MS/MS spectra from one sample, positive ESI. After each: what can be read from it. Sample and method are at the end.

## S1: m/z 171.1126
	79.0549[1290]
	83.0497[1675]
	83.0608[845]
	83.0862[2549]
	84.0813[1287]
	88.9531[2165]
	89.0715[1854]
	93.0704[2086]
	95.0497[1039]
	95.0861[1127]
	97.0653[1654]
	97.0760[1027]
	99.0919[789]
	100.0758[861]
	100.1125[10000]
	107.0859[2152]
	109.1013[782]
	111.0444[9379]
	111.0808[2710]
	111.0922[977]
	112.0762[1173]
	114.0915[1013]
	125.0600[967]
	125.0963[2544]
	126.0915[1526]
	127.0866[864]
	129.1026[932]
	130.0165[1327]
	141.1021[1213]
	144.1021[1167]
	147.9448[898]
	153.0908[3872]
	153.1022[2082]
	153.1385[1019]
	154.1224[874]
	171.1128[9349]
Ion C8H15N2O2+, likely [M+H]+ of C8H14N2O2; structure open. Observed at 0.5 min.
Peak formulas, by exact mass: m/z 79.0549 C6H7+ (loss of C2H8N2O2) | m/z 83.0497 C5H7O+ (loss of C3H8N2O) | m/z 83.0608 C4H7N2+ (loss of C4H8O2) | m/z 83.0862 C6H11+ (loss of C2H4N2O2) | m/z 84.0813 C5H10N+ (loss of C3H5NO2) | m/z 89.0715 C3H9N2O+ (loss of C5H6O) | m/z 93.0704 C7H9+ (loss of CH6N2O2) | m/z 95.0497 C6H7O+ (loss of C2H8N2O) | m/z 95.0861 C7H11+ (loss of CH4N2O2) | m/z 97.0653 C6H9O+ (loss of C2H6N2O) | m/z 97.0760 C5H9N2+ (loss of C3H6O2) | m/z 99.0919 C5H11N2+ (loss of C3H4O2) | m/z 100.0758 C5H10NO+ (loss of C3H5NO) | m/z 100.1125 C6H14N+ (loss of C2HNO2) | m/z 111.0444 C6H7O2+ (loss of C2H8N2) | m/z 111.0808 C7H11O+ (loss of CH4N2O) | m/z 111.0922 C6H11N2+ (loss of C2H4O2) | m/z 112.0762 C6H10NO+ (loss of C2H5NO) | m/z 114.0915 C6H12NO+ (loss of C2H3NO) | m/z 125.0600 C7H9O2+ (loss of CH6N2) | m/z 126.0915 C7H12NO+ (loss of CH3NO) | m/z 127.0866 C6H11N2O+ (loss of C2H4O) | m/z 129.1026 C6H13N2O+ (loss of C2H2O) | m/z 141.1021 C7H13N2O+ (loss of CH2O) | m/z 144.1021 C7H14NO2+ (loss of HCN) | m/z 153.1022 C8H13N2O+ (loss of H2O) | m/z 171.1128 C8H15N2O2+ (precursor)

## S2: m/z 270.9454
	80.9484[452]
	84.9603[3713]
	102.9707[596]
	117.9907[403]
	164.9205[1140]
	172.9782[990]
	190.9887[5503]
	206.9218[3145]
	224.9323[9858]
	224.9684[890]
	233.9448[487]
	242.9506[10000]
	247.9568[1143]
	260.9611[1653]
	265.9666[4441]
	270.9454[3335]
Likely inorganic or metal-containing ion. Observed at 0.6 min.

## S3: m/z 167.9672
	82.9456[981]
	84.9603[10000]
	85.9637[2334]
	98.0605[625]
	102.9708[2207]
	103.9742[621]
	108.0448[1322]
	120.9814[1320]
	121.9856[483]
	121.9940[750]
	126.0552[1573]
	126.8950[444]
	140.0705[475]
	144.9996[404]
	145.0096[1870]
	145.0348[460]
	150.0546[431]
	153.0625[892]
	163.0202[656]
No confident formula. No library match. Observed at 0.6 min.

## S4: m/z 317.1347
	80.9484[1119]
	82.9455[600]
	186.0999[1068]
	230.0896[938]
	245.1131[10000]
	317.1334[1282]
Ion C13H21N2O7+, likely [M+H]+ of C13H20N2O7; structure open. Class: Carboxylic acids and derivatives. This scan alone may not settle the call. Observed at 0.7 min.
Peak formulas, by exact mass: m/z 245.1131 C10H17N2O5+ (loss of C3H4O2) | m/z 317.1334 C13H21N2O7+ (precursor)

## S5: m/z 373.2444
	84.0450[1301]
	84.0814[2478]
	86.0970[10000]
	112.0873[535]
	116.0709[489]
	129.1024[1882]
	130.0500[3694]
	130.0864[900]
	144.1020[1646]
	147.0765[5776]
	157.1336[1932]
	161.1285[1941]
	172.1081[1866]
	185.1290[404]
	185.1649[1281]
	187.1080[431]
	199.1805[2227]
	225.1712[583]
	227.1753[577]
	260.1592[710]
Low-mass fragments fit 172.1081 C7H14N3O2+, 161.1285 C7H17N2O2+, 157.1336 C8H17N2O+, 147.0765 C5H11N2O3+, 144.1020 C7H14NO2+, 130.0864 C6H12NO2+, 130.0500 C5H8NO3+, 129.1024 C6H13N2O+, 112.0873 C5H10N3+, 86.0970 C5H12N+, 84.0814 C5H10N+, 84.0450 C4H6NO+. Often a marker: 86.0970 (leucine or isoleucine immonium), 84.0814 (lysine or pipecolate immonium); isomers are possible. No confident formula. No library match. Observed at 2.1 min.

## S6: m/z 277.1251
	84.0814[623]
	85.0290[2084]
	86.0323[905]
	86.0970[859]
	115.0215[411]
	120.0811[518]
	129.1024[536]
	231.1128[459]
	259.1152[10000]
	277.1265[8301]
Neutral losses: H2O to 259.1152. Ranked ion formulas (unconfirmed): C16H21O2S+ (42% of fragment height). If right, neutral C16H20O2S, [M+H]+. Assuming C16H21O2S+: assigned ions: 259.1152 C16H19OS+, 115.0215 C5H7OS+, 85.0290 C4H5O2+. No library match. Observed at 2.3 min.

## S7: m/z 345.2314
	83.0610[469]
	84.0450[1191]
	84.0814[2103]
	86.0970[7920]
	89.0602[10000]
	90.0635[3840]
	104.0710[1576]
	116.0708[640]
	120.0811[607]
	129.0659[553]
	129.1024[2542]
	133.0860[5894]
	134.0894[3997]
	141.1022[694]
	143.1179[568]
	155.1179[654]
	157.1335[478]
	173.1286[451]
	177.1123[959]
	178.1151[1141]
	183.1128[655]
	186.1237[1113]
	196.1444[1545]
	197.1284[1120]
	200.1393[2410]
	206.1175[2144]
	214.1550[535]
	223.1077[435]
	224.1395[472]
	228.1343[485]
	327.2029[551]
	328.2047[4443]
Composition C14H34NO8+; not identified further. Class: Organooxygen compounds. What was isolated is the M+1 isotope of that ion. Observed at 3.0 min.

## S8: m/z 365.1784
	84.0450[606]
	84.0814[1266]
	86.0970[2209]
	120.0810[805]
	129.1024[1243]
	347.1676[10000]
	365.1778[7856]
Neutral losses: H2O to 347.1676. Low-mass fragments fit 129.1024 C6H13N2O+, 120.0810 C8H10N+, 86.0970 C5H12N+, 84.0814 C5H10N+, 84.0450 C4H6NO+. Often a marker: 86.0970 (leucine or isoleucine immonium); isomers are possible. No confident formula. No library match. Observed at 3.1 min.

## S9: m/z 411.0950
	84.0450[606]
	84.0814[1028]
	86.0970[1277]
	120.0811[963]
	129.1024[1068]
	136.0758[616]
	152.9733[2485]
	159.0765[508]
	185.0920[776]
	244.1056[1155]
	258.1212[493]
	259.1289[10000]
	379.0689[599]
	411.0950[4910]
Ranked ion formulas (unconfirmed): C17H20N2O8P+ (97% of fragment height). If right, neutral C17H19N2O8P, [M+H]+. Assuming C17H20N2O8P+: main product ions: 379.0689 C16H16N2O7P+, 185.0920 C8H13N2O3+, 159.0765 C6H11N2O3+, 136.0758 C8H10NO+, 129.1024 C6H13N2O+, 120.0811 C8H10N+, 86.0970 C5H12N+, 84.0814 C5H10N+, 84.0450 C4H6NO+. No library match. Observed at 3.1 min.

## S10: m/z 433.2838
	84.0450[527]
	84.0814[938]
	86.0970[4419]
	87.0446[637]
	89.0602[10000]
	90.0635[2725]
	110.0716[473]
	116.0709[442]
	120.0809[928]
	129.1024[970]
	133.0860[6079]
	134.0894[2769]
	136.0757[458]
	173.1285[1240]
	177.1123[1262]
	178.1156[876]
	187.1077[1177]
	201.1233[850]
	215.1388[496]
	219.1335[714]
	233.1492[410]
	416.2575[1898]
Tentative composition C18H42NO10+. Class: Organooxygen compounds. What was isolated is the M+1 isotope of that ion. Observed at 3.6 min.

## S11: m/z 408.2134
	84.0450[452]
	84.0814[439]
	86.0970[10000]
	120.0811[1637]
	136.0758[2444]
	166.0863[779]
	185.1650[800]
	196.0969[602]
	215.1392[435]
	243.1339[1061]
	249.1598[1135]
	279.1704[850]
Ion C20H30N3O6+, likely [M+H]+ of C20H29N3O6; structure open. Class: Polypeptides. Observed at 4.8 min.
Peak formulas, by exact mass: m/z 84.0450 C4H6NO+ | m/z 84.0814 C5H10N+ | m/z 86.0970 C5H12N+ | m/z 120.0811 C8H10N+ | m/z 136.0758 C8H10NO+ | m/z 166.0863 C9H12NO2+ | m/z 185.1650 C10H21N2O+ | m/z 196.0969 C10H14NO3+ | m/z 215.1392 C10H19N2O3+ | m/z 243.1339 C11H19N2O4+ | m/z 249.1598 C14H21N2O2+ | m/z 279.1704 C15H23N2O3+
Chance of each structure for C20H29N3O6 [M+H]+: Glu-Leu-Phe, CC(C)CC(NC(=O)C(N)CCC(=O)O)C(=O)NC(Cc1ccccc1)C(=O)O: 8% | Glu-Ile-Phe, CCC(C)C(NC(=O)C(N)CCC(=O)O)C(=O)NC(Cc1ccccc1)C(=O)O: 3% | none of these: 89%

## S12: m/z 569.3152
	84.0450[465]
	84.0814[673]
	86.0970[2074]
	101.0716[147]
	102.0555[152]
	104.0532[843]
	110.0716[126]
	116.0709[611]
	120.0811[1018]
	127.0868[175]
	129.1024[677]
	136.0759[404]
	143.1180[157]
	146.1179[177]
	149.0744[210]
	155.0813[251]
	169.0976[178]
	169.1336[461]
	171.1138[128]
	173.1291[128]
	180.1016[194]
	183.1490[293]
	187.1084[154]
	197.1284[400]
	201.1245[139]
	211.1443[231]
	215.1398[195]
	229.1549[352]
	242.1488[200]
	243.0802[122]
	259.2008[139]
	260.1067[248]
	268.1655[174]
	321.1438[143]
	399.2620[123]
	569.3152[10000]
Low-mass fragments fit 173.1291 C8H17N2O2+, 169.1336 C9H17N2O+, 169.0976 C8H13N2O2+, 155.0813 C7H11N2O2+, 146.1179 C7H16NO2+, 143.1180 C7H15N2O+, 136.0759 C8H10NO+, 129.1024 C6H13N2O+, 127.0868 C6H11N2O+, 120.0811 C8H10N+, 116.0709 C5H10NO2+, 110.0716 C5H8N3+, 102.0555 C4H8NO2+, 101.0716 C4H9N2O+, 86.0970 C5H12N+, 84.0814 C5H10N+, 84.0450 C4H6NO+. Often a marker: 136.0759 (tyrosine immonium), 120.0811 (phenylalanine immonium), 86.0970 (leucine or isoleucine immonium); isomers are possible. Ranked ion formulas (unconfirmed): C31H45N4O4S+ (97% of fragment height). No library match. Observed at 5.1 min.

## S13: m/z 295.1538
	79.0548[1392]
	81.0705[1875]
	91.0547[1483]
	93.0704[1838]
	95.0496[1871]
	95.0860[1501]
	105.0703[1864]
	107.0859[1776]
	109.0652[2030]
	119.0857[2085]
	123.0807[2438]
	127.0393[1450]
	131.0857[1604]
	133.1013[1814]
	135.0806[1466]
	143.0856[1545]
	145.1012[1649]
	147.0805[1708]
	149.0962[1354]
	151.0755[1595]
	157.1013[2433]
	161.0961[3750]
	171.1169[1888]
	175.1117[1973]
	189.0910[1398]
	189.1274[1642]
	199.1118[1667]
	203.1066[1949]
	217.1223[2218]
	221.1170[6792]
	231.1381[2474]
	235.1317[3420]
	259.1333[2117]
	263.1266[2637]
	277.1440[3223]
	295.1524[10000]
Neutral losses: H2O to 277.1440, 2 H2O to 259.1333, CH2O2 + H2O to 231.1381, C6H10O4 to 149.0962. Low-mass fragments fit 171.1169 C13H15+, 157.1013 C12H13+, 151.0755 C9H11O2+, 149.0962 C10H13O+, 143.0856 C11H11+, 127.0393 C6H7O3+, 119.0857 C9H11+, 109.0652 C7H9O+, 107.0859 C8H11+, 105.0703 C8H9+, 95.0860 C7H11+, 95.0496 C6H7O+, 93.0704 C7H9+, 91.0547 C7H7+, 81.0705 C6H9+, 79.0548 C6H7+. Often a marker: 91.0547 (benzyl or tropylium); isomers are possible. No confident formula. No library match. Observed at 6.0 min.

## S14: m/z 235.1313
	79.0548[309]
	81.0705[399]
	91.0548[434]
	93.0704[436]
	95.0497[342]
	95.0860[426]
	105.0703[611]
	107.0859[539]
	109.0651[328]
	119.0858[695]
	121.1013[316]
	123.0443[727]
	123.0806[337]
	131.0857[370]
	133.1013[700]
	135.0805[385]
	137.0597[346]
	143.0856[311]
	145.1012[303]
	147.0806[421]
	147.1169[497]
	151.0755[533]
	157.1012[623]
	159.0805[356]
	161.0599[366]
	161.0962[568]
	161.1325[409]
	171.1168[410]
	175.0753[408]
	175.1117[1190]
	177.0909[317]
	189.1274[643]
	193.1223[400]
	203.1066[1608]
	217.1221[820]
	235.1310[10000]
Neutral losses: H2O to 217.1221, CH4O to 203.1066. Low-mass fragments fit 171.1168 C13H15+, 161.1325 C12H17+, 157.1012 C12H13+, 147.1169 C11H15+, 143.0856 C11H11+, 123.0443 C7H7O2+, 119.0858 C9H11+, 109.0651 C7H9O+, 107.0859 C8H11+, 95.0860 C7H11+, 95.0497 C6H7O+, 93.0704 C7H9+, 81.0705 C6H9+, 79.0548 C6H7+. No confident formula. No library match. Observed at 6.7 min.

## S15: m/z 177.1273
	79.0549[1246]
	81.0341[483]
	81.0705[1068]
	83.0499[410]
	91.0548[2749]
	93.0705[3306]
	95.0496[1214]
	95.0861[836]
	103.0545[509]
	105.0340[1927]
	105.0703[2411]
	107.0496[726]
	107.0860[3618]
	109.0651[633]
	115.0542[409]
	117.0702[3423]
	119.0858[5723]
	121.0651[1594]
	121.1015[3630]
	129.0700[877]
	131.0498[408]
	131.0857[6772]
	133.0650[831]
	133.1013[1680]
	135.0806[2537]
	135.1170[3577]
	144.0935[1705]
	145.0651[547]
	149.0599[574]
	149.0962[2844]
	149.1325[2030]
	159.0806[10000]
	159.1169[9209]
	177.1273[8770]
Composition C12H17O+; not identified further. May be an in-source fragment. Observed at 6.7 min.
Peak formulas, by exact mass: m/z 79.0549 C6H7+ (loss of C6H10O) | m/z 81.0341 C5H5O+ (loss of C7H12) | m/z 81.0705 C6H9+ (loss of C6H8O) | m/z 83.0499 C5H7O+ (loss of C7H10) | m/z 91.0548 C7H7+ (loss of C5H10O) | m/z 93.0705 C7H9+ (loss of C5H8O) | m/z 95.0496 C6H7O+ (loss of C6H10) | m/z 95.0861 C7H11+ (loss of C5H6O) | m/z 103.0545 C8H7+ (loss of C4H10O) | m/z 105.0340 C7H5O+ (loss of C5H12) | m/z 105.0703 C8H9+ (loss of C4H8O) | m/z 107.0496 C7H7O+ (loss of C5H10) | m/z 107.0860 C8H11+ (loss of C4H6O) | m/z 109.0651 C7H9O+ (loss of C5H8) | m/z 115.0542 C9H7+ (loss of C3H10O) | m/z 117.0702 C9H9+ (loss of C3H8O) | m/z 119.0858 C9H11+ (loss of C3H6O) | m/z 121.0651 C8H9O+ (loss of C4H8) | m/z 129.0700 C10H9+ (loss of C2H8O) | m/z 133.0650 C9H9O+ (loss of C3H8) | m/z 135.1170 C10H15+ (loss of C2H2O) | m/z 144.0935 C11H12+• | m/z 149.0962 C10H13O+ (loss of C2H4) | m/z 149.1325 C11H17+ (loss of CO) | m/z 159.1169 C12H15+ (loss of H2O) | m/z 177.1273 C12H17O+ (precursor)

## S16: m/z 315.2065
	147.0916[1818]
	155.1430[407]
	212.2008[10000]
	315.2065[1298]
Tentative composition C19H27N2O2+. Observed at 7.0 min.

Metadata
Source given for the study: environmental samples
Acquired on: Q Exactive
Method: DDA acquisition, positive mode
Material: seawater dissolved organic matter
Project: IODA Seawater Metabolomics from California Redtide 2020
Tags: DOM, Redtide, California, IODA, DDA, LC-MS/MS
